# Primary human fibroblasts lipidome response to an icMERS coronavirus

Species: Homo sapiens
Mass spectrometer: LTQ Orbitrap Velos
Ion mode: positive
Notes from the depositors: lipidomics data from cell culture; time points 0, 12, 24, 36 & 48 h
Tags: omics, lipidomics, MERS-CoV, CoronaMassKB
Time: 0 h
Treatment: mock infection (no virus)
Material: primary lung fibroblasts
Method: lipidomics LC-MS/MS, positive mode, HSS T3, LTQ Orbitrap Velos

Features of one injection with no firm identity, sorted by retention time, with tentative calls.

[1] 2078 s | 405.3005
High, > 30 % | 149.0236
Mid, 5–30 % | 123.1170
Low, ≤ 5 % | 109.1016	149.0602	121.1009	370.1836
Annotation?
Tentative composition C25H41O4+.
Peak assignments: m/z 149.0236 C8H5O3+; m/z 123.1170 C9H15+; m/z 109.1016 C8H13+

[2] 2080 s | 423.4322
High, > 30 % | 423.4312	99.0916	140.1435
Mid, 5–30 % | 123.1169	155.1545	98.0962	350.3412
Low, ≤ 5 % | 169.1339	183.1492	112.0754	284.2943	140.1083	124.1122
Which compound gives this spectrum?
Tentatively N-(2,2,6,6-tetramethylpiperidin-4-yl)octadecanamide, CCCCCCCCCCCCCCCCCC(=O)NC1CC(C)(C)NC(C)(C)C1 or a related isomer (C27H54N2O, [M+H]+).
Peak assignments: m/z 423.4312 C27H55N2O+ (precursor); m/z 350.3412 C23H44NO+ loss of C4H11N; m/z 284.2943 C18H38NO+; m/z 183.1492 C10H19N2O+; m/z 169.1339 C9H17N2O+; m/z 155.1545 C9H19N2+; m/z 140.1435 C9H18N+; m/z 123.1169 C9H15+; m/z 112.0754 C6H10NO+; m/z 99.0916 C5H11N2+; m/z 98.0962 C6H12N+
Ranked candidates for C27H54N2O [M+H]+: N-(2,2,6,6-tetramethylpiperidin-4-yl)octadecanamide, CCCCCCCCCCCCCCCCCC(=O)NC1CC(C)(C)NC(C)(C)C1 65%; other 35%

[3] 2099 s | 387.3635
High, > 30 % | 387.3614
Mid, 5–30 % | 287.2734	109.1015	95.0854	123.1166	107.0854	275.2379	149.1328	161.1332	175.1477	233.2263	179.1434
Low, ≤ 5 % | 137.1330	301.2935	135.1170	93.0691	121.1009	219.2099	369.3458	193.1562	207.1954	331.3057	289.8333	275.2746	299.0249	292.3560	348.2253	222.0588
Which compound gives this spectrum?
Tentative composition C27H47O+.
Peak assignments: m/z 387.3614 C27H47O+ (precursor); m/z 287.2734 C21H35+; m/z 275.2746 C20H35+; m/z 275.2379 C19H31O+; m/z 233.2263 C17H29+; m/z 219.2099 C16H27+; m/z 179.1434 C12H19O+; m/z 175.1477 C13H19+; m/z 161.1332 C12H17+; m/z 149.1328 C11H17+; m/z 137.1330 C10H17+; m/z 135.1170 C10H15+; m/z 123.1166 C9H15+; m/z 121.1009 C9H13+; m/z 109.1015 C8H13+; m/z 107.0854 C8H11+; m/z 95.0854 C7H11+; m/z 93.0691 C7H9+
Ranked candidates for C27H46O [M+H]+: Cholestan-3-One, CC(C)CCCC(C)C1CCC2C3CCC4CC(=O)CCC4(C)C3CCC12C 10%; CC(C)CCCC(C)C1C(=O)CC2C3CCC4CCCCC4(C)C3CCC21C 7%; Furostan, CC(C)CCC1OC2CC3C4CCC5CCCCC5(C)C4CCC3(C)C2C1C 6%; Cholesterol, CC(C)CCCC(C)C1CCC2C3CC=C4CC(O)CCC4(C)C3CCC12C 5%; CC(C)CCCC(C)C1CCC2C3CC(=O)C4CCCCC4(C)C3CCC12C 4%; other 68%

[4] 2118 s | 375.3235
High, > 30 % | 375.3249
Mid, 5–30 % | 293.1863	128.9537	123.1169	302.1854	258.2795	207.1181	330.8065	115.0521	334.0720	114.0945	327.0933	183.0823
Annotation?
Tentative composition C23H44NaO2+. This ion alone may not settle the call.

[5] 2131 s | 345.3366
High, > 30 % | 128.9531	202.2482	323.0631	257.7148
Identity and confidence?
Tentative composition C21H45O3+.

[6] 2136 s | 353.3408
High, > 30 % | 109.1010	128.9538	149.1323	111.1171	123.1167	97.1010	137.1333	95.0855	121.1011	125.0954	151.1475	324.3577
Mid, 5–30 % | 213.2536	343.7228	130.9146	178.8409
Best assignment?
Likely formula C23H44O2 ([M+H]+, ion C23H45O2+).
Peak assignments: m/z 151.1475 C11H19+; m/z 149.1323 C11H17+; m/z 137.1333 C10H17+; m/z 125.0954 C8H13O+; m/z 123.1167 C9H15+; m/z 121.1011 C9H13+; m/z 111.1171 C8H15+; m/z 109.1010 C8H13+; m/z 97.1010 C7H13+; m/z 95.0855 C7H11+

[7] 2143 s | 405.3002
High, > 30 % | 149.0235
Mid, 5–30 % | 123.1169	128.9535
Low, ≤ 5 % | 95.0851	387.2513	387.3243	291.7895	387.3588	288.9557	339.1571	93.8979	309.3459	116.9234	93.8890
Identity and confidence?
Tentative composition C25H41O4+. Class: Benzene and substituted derivatives. A better scan would help confirm this.
Peak assignments: m/z 149.0235 C8H5O3+; m/z 123.1169 C9H15+; m/z 95.0851 C7H11+

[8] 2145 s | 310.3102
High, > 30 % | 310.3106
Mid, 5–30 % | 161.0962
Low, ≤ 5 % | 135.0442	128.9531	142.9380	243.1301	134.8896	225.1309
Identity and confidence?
Tentative composition C20H40NO+. This ion alone may not settle the call.
